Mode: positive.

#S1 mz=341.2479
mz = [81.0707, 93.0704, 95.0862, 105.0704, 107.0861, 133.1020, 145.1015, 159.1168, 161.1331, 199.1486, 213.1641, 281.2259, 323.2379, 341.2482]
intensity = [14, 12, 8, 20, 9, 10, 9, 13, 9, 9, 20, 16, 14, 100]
ann = ["C6H9+", "C7H9+", "C7H11+", "C8H9+", "C8H11+", "C10H13+", "C11H13+", "C12H15+", "C12H17+", "C15H19+", "C16H21+", "", "C23H31O+ (loss of H2O)", "C23H33O2+ precursor"]
Assignment: Likely formula C23H36O4 ([M+H-2H2O]+, ion C23H33O2+). Class: Steroids and steroid derivatives. (p = 0.84). Retention time: 364 s.
Chance of each structure for C23H36O4 [M+H-2H2O]+: CC(CC(=O)O)C1CCC2C3C=CC4CC(O)CCC4(C)C3CC(O)C12C: 8% | CC(CC(=O)O)C1C=CC2C3C(O)CC4CC(O)CCC4(C)C3CCC12C (in silico): 3% | none of these: 89%

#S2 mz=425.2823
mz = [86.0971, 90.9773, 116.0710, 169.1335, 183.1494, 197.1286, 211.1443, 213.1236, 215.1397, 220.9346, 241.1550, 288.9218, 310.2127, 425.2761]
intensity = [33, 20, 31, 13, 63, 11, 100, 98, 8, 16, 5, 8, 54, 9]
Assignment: Low-mass fragments fit 116.0710 C5H10NO2+, 86.0971 C5H12N+. Retention time: 261 s.

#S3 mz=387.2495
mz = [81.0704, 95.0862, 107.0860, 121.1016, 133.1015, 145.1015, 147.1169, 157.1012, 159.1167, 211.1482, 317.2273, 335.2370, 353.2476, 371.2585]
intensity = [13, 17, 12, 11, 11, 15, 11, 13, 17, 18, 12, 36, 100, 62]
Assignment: Tentative composition C22H36NaO4+. This scan alone may not settle the call. Retention time: 401 s.

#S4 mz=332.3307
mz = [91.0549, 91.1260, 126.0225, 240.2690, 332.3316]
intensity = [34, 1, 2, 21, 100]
ann = ["C7H7+", "", "", "C16H34N+ (loss of C7H8)", "C23H42N+ precursor"]
Assignment: [M]+ of C23H42N; a weak lead is Benzyl-dimethyl-tetradecylammonium, CCCCCCCCCCCCCC[N+](C)(C)Cc1ccccc1 or something close to it. Class: Benzene and substituted derivatives. (p = 0.58). Retention time: 614 s.
Chance of each structure: Benzyl-dimethyl-tetradecylammonium, CCCCCCCCCCCCCC[N+](C)(C)Cc1ccccc1 as [M]+: 58% | Piptamine(antibiotic), CCCCCCCCCCCCCCCN(C)Cc1ccccc1 as [M+H]+: 4% | none of these: 38%

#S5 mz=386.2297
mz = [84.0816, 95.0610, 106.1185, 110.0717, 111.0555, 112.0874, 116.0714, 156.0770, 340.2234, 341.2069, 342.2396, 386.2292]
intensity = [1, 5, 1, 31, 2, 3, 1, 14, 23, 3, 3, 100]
ann = ["", "C5H7N2+", "", "C5H8N3+", "C5H7N2O+", "C5H10N3+", "C5H10NO2+", "C6H10N3O2+", "C17H30N3O4+ (loss of CH2O2)", "C17H29N2O5+ (loss of CH3NO)", "C17H32N3O4+ (loss of CO2)", "C18H32N3O6+ precursor"]
Assignment: Tentative composition C18H32N3O6+. Class: Carboxylic acids and derivatives. (p = 0.62). Retention time: 181 s.

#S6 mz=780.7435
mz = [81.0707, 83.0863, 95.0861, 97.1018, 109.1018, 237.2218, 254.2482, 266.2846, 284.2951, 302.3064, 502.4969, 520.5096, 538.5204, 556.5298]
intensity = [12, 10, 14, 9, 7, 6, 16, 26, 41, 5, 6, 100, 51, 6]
ann = ["C6H9+", "C6H11+", "C7H11+", "C7H13+", "C8H13+", "C16H29O+", "C16H32NO+", "C18H36N+", "C18H38NO+", "C18H40NO2+", "", "C34H66NO2+", "C34H68NO3+", "C34H70NO4+"]
Assignment: [M+H]+ of C49H97NO5; a weak lead is CCCCCCCCCCCCCCCC(O)C(CO)NC(=O)CC(CCCCCCCCCCCCC)OC(=O)CCCCCCCCCCCCCC or something close to it. Class: Fatty Acyls. (p = 0.52). Retention time: 685 s.
Chance of each structure for C49H97NO5 [M+H]+: CCCCCCCCCCCCCCCC(O)C(CO)NC(=O)CC(CCCCCCCCCCCCC)OC(=O)CCCCCCCCCCCCCC: 39% | CCCCCCCCCCCCCCCC(O)C(CO)NC(=O)CCCCCCCCCCCCCCCOC(=O)CCCCCCCCCCCCCC: 5% | none of these: 56%

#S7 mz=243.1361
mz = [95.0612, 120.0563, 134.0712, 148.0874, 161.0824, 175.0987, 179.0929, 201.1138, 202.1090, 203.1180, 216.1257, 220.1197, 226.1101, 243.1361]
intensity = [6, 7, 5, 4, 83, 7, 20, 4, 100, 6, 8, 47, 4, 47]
ann = ["C5H7N2+", "C6H6N3+", "C7H8N3+", "C8H10N3+ (loss of C4H5N3)", "C8H9N4+ (loss of C4H6N2)", "C9H11N4+ (loss of C3H4N2)", "", "C11H13N4+ (loss of CH2N2)", "C10H12N5+ (loss of C2H3N)", "", "C11H14N5+ (loss of HCN)", "", "C12H12N5+ (loss of NH3)", "C12H15N6+ precursor"]
Assignment: Tentative composition C12H15N6+. This ion alone may not settle the call. (p = 0.89). Retention time: 792 s.

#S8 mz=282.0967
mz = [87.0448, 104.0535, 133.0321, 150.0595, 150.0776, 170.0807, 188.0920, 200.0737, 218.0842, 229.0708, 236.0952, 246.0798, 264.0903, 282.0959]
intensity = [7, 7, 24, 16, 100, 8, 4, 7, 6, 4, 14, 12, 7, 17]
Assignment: Low-mass fragments fit 150.0776 C6H8N5+, 87.0448 C4H7O2+. Retention time: 31 s.

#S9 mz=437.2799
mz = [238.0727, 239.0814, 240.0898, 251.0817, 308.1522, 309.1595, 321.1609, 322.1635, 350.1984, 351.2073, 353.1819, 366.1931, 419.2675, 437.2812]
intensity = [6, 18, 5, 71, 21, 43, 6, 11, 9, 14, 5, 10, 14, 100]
ann = ["", "C14H11N2O2+", "", "C15H11N2O2+", "C19H20N2O2+•", "", "C20H21N2O2+", "", "", "C22H27N2O2+ (loss of C5H10O)", "", "", "", "C27H37N2O3+ precursor"]
Assignment: Likely formula C27H36N2O3 ([M+H]+, ion C27H37N2O3+). Class: Anthracenes. (p = 0.86). Retention time: 633 s.

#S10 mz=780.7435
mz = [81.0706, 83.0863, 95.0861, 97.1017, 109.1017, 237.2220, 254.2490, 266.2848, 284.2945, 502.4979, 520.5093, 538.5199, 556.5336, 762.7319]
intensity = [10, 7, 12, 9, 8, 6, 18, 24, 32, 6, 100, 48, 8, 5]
ann = ["C6H9+", "C6H11+", "C7H11+", "C7H13+", "C8H13+", "C16H29O+", "C16H32NO+", "C18H36N+", "", "", "C34H66NO2+", "C34H68NO3+", "C34H70NO4+", ""]
Assignment: [M+H]+ of C49H97NO5; a weak lead is CCCCCCCCCCCCCCCC(O)C(CO)NC(=O)CC(CCCCCCCCCCCCC)OC(=O)CCCCCCCCCCCCCC or something close to it. Class: Fatty Acyls. (p = 0.52). Retention time: 659 s.
Chance of each structure for C49H97NO5 [M+H]+: CCCCCCCCCCCCCCCC(O)C(CO)NC(=O)CC(CCCCCCCCCCCCC)OC(=O)CCCCCCCCCCCCCC: 39% | CCCCCCCCCCCCCCCC(O)C(CO)NC(=O)CCCCCCCCCCCCCCCOC(=O)CCCCCCCCCCCCCC: 5% | none of these: 56%

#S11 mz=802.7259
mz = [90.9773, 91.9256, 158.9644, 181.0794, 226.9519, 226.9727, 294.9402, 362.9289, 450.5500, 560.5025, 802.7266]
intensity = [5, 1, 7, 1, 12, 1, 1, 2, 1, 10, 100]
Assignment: The ion is C49H97NNaO5+. This ion alone may not settle the call. Retention time: 737 s.

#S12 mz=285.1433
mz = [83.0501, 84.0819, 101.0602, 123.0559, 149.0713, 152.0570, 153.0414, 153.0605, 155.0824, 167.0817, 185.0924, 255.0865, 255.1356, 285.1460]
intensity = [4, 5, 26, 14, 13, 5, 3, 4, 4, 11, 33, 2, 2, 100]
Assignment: Low-mass fragments fit 167.0817 C8H11N2O2+, 123.0559 C6H7N2O+, 101.0602 C5H9O2+. Retention time: 31 s.

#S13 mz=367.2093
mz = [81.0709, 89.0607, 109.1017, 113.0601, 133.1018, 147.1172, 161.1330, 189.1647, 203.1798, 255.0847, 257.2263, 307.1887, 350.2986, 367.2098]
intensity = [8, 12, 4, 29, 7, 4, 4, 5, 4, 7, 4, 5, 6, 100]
ann = ["C6H9+", "C4H9O2+", "C8H13+", "C6H9O2+", "C10H13+", "C11H15+", "C12H17+", "C14H21+", "C15H23+", "C10H16NaO6+", "", "C16H28NaO4+ (loss of C2H4O2)", "", "C18H32NaO6+ precursor"]
Assignment: Tentative composition C18H32NaO6+. (p = 0.56). Retention time: 587 s.

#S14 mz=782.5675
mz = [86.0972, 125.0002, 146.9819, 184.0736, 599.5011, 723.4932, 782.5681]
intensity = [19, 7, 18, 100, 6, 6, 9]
ann = ["C5H12N+", "", "C2H5NaO4P+", "", "C37H68NaO4+", "C39H73NaO8P+ (loss of C3H9N)", "C42H82NNaO8P+ precursor"]
Assignment: Tentative composition C42H82NNaO8P+. (p = 0.64). Retention time: 623 s.

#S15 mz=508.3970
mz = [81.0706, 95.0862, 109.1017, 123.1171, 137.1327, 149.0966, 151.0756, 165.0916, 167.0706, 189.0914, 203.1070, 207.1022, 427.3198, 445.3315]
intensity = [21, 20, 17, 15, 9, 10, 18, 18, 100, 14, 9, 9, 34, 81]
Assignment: Low-mass fragments fit 149.0966 C10H13O+, 137.1327 C10H17+, 123.1171 C9H15+, 109.1017 C8H13+, 95.0862 C7H11+, 81.0706 C6H9+. Retention time: 606 s.

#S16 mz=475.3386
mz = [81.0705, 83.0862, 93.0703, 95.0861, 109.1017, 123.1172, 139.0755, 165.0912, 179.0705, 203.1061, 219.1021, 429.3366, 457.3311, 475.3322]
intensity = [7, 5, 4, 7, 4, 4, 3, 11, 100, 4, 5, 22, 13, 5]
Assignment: Low-mass fragments fit 95.0861 C7H11+, 81.0705 C6H9+. Retention time: 628 s.

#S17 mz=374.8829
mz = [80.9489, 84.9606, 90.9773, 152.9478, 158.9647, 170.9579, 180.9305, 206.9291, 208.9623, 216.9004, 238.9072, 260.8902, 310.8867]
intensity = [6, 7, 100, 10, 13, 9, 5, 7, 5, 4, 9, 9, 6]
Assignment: Reads as inorganic or metal-containing ion. (p = 0.80). Retention time: 830 s.

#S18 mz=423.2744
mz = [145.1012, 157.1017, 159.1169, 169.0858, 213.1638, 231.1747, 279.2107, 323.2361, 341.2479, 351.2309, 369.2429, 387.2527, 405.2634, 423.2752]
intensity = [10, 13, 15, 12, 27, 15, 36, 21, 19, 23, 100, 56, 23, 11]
ann = ["C11H13+", "C12H13+", "C12H15+", "C9H13O3+", "C16H21+", "C16H23O+", "C21H27+", "", "C23H33O2+ (loss of CH6O4)", "", "C24H33O3+ (loss of 3 H2O)", "", "C24H37O5+ (loss of H2O)", "C24H39O6+ precursor"]
Assignment: Likely formula C24H38O6 ([M+H]+, ion C24H39O6+). Class: Steroids and steroid derivatives. This scan alone may not settle the call. (p = 0.87). Retention time: 356 s.
Chance of each structure for C24H38O6 [M+H]+: CC(CCC(=O)O)C1CCC2C3C(O)CC4CC(O)CCC4(C)C3C(=O)C(O)C12C: 21% | CC(CCC(=O)O)C1CCC2C3C(=O)C(O)C4CC(O)CCC4(C)C3CC(O)C12C: 9% | CC(CCC(=O)O)C1CCC2C3C(O)CC4CC(O)CCC4(C)C3CC(=O)OC12C: 5% | none of these: 65%

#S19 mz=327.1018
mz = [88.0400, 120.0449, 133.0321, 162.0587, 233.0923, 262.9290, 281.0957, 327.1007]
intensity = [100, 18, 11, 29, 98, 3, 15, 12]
ann = ["C3H6NO2+", "C7H6NO+", "C5H9O2S+", "C6H12NO2S+", "C12H13N2O3+ (loss of C2H6O2S)", "", "C13H17N2O3S+ (loss of CH2O2)", "C14H19N2O5S+ precursor"]
Assignment: Likely formula C14H18N2O5S ([M+H]+, ion C14H19N2O5S+). Class: Carboxylic acids and derivatives. (p = 0.84). Retention time: 181 s.

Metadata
Sample origin: Mus musculus
Mass spectrometer: Q Exactive
Method: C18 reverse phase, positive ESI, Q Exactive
Time: day 82
Treatment: normal chow diet (control)
Extract: methanol-water (4:1)
Material: feces
Health: healthy
Title: Mouse dietary study - iron supplementation and depletion
